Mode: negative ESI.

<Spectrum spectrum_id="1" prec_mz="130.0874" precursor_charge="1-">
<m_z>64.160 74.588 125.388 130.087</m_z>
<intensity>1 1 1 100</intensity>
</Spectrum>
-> Ion formula probably C6H12NO2-. A better scan would help confirm this. Observed at 5.0 min. Energy setting: 77.

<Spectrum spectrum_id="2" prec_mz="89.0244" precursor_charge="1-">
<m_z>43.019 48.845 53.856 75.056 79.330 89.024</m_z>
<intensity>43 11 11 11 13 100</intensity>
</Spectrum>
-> Ion formula C3H5O3-; adduct and structure open. A better scan would help confirm this. Observed at 5.0 min. Energy setting: 77.

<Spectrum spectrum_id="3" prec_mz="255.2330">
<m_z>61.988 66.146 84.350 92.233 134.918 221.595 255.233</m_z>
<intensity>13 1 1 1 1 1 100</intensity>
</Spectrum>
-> Ion formula C16H31O2-; adduct and structure open. A better scan would help confirm this. Observed at 5.1 min. Energy setting: 77.

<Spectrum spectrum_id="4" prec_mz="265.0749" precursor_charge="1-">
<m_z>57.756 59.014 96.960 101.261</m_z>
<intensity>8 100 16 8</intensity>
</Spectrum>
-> Ion formula probably C10H17O6S-. A better scan would help confirm this. (p = 0.90). Observed at 5.1 min. Energy setting: 77.
Annotated peaks: 96.960 = HO4S-; 59.014 = C2H3O2-

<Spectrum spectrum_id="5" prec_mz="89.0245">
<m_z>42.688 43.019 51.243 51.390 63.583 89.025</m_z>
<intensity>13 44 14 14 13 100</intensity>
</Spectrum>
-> Ion formula C3H5O3-; adduct and structure open. A better scan would help confirm this. Observed at 5.1 min. Energy setting: 77.

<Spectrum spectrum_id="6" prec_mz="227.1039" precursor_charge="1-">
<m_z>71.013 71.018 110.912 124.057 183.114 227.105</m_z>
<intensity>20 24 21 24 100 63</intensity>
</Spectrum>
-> Likely formula C10H16N2O4 ([M-H]-, ion C10H15N2O4-). (p = 0.81) The spectrum may be mixed. Observed at 5.0 min. Energy setting: 77.
Ranked candidates for C10H16N2O4 [M-H]-: Pyroglutamylvaline, CC(C)C(NC(=O)C1CCC(=O)N1)C(=O)O (0.14); 3-(3,6-dioxo-5-propan-2-ylpiperazin-2-yl)propanoic acid, CC(C)C1NC(=O)C(CCC(=O)O)NC1=O (0.06); something else (0.80)
Annotated peaks: 227.105 = precursor; 183.114 = C9H15N2O2- (loss of CO2)

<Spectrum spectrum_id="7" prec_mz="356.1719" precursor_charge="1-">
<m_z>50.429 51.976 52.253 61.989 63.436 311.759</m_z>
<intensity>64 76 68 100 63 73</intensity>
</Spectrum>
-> Ion formula probably C17H26NO7-. A better scan would help confirm this. Some main peaks are unassigned, so the spectrum may be mixed. Observed at 5.0 min. Energy setting: 77.

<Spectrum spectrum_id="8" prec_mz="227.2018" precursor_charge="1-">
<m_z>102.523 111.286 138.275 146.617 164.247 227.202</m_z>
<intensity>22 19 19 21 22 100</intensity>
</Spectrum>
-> Ion formula C14H27O2-; adduct and structure open. A better scan would help confirm this. Some main peaks are unassigned, so the spectrum may be mixed. Observed at 5.1 min. Energy setting: 77.

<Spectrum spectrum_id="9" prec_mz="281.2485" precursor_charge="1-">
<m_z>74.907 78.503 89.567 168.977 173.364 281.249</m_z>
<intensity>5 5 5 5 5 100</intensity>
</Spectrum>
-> Ion formula C18H33O2-; adduct and structure open. A better scan would help confirm this. Observed at 5.1 min. Energy setting: 77.

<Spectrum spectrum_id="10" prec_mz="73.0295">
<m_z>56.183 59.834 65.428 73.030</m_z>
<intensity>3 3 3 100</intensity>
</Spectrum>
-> Ion formula C3H5O2-; adduct and structure open. A better scan would help confirm this. Observed at 5.0 min. Energy setting: 77.

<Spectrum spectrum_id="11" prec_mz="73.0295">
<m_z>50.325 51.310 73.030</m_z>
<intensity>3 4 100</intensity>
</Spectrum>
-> Ion formula C3H5O2-; adduct and structure open. A better scan would help confirm this. Observed at 5.1 min. Energy setting: 77.

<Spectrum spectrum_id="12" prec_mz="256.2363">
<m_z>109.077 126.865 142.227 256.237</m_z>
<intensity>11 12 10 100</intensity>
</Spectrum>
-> Ion formula probably C16H31O2-. What was isolated is the M+1 isotope of that ion. Observed at 5.1 min. Energy setting: 77.

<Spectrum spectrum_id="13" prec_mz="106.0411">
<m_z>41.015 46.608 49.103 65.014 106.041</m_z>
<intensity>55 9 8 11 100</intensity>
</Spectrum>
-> Likely formula C5H5N3 ([M-H]-, ion C5H4N3-). (p = 0.90). Observed at 5.0 min. Energy setting: 77.
Ranked candidates for C5H5N3 [M-H]-: 5-ethynyl-1H-imidazol-2-amine, C#Cc1cnc(N)[nH]1 (0.11); CC(CC#N)=NC#N (in silico) (0.04); something else (0.85)
Annotated peaks: 106.041 = precursor; 65.014 = C3HN2- (loss of C2H3N)

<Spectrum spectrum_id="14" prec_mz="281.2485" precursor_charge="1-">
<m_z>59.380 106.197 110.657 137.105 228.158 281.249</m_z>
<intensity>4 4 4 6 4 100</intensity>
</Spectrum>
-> Ion formula C18H33O2-; adduct and structure open. A better scan would help confirm this. Observed at 5.1 min. Energy setting: 77.

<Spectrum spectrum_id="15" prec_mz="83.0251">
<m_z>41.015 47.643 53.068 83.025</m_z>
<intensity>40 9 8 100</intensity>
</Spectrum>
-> Ion formula C3H3N2O-; adduct and structure open. (p = 1.00). Observed at 5.0 min. Energy setting: 77.
Ranked candidates for C3H4N2O [M-H]-: 1,3-Dihydroimidazol-2-one, O=c1[nH]cc[nH]1 (0.06); Cyanoacetamide, N#CCC(N)=O (0.04); something else (0.90)

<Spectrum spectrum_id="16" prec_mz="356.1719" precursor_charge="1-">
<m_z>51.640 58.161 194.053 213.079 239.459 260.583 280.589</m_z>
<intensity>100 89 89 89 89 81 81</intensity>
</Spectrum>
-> Ion formula probably C17H26NO7-. A better scan would help confirm this. Some main peaks are unassigned, so the spectrum may be mixed. Observed at 5.1 min. Energy setting: 77.

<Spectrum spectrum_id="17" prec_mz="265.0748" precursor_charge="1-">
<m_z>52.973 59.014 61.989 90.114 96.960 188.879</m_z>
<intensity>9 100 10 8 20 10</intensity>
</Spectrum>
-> Ion formula probably C10H17O6S-. A better scan would help confirm this. (p = 0.89). Observed at 5.0 min. Energy setting: 77.
Annotated peaks: 96.960 = HO4S-; 59.014 = C2H3O2-

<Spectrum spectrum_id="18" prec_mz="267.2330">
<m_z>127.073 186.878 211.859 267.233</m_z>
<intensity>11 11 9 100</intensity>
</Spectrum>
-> Likely formula C17H32O2 ([M-H]-, ion C17H31O2-). Observed at 5.1 min. Energy setting: 77.

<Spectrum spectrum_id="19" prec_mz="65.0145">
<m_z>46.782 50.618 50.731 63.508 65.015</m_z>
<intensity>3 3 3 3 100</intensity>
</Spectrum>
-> Ion formula probably C3HN2-. A better scan would help confirm this. Observed at 5.0 min. Energy setting: 77.

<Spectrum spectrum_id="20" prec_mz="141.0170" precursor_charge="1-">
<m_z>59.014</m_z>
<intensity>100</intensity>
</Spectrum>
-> Ion formula probably C4H6NaO4-. This ion alone may not settle the call. (p = 0.84). Observed at 5.0 min. Energy setting: 77.
Annotated peaks: 59.014 = C2H3O2- (loss of C2H3NaO2)

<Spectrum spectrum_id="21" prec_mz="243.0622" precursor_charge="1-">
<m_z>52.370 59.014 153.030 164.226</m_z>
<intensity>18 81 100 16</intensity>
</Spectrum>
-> Likely Pseudouridine, O=c1[nH]cc(C2OC(CO)C(O)C2O)c(=O)[nH]1 (C9H12N2O6, [M-H]-). (p = 0.80). Observed at 5.1 min. Energy setting: 77.
Ranked candidates for C9H12N2O6 [M-H]-: Pseudouridine, O=c1[nH]cc(C2OC(CO)C(O)C2O)c(=O)[nH]1 (0.80); 5-(3,4,5-trihydroxyoxan-2-yl)-1H-pyrimidine-2,4-dione, O=c1[nH]cc(C2OCC(O)C(O)C2O)c(=O)[nH]1 (0.03); something else (0.17)
Annotated peaks: 153.030 = C6H5N2O3- (loss of C3H6O3); 59.014 = C2H3O2-

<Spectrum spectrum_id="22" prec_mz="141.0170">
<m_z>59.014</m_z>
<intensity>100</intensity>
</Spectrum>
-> Ion formula probably C4H6NaO4-. This ion alone may not settle the call. (p = 0.85). Observed at 5.1 min. Energy setting: 77.
Annotated peaks: 59.014 = C2H3O2- (loss of C2H3NaO2)

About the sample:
Species: Escherichia coli
Mass spectrometer: Thermo Orbitrap Exploris 240
Material: bacterial cell pellet
Time: 2 h
Strain: clinical isolate
Treatment: untreated growth control
Run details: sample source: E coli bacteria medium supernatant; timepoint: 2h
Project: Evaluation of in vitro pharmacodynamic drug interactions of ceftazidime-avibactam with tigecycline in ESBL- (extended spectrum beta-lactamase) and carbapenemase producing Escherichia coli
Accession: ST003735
